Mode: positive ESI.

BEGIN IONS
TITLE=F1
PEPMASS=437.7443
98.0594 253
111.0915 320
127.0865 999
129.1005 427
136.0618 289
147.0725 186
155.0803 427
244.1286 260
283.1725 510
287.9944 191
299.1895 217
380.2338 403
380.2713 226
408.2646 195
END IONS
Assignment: Fragments with one fitting formula: 111.0915 C6H11N2+. Retention 159 s.

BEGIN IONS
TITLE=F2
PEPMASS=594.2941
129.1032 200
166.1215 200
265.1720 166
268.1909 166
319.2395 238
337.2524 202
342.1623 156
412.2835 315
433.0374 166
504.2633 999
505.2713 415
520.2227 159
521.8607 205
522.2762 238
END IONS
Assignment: Fragments with one fitting formula: 129.1032 C6H13N2O+. Retention 302 s.

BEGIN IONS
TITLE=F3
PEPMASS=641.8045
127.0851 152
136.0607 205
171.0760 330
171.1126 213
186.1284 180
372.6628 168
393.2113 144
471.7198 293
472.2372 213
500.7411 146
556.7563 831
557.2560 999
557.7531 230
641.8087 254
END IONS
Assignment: Fragments with one fitting formula: 171.0760 C7H11N2O3+. Retention 172 s.

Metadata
Organism: Homo sapiens sputum microbiota with fermented food microbes
Mass spectrometer: maXis
This injection: material: cystic fibrosis sputum; treatment: co-culture with fermented food FF10
Project: CF Sputum vs. Food
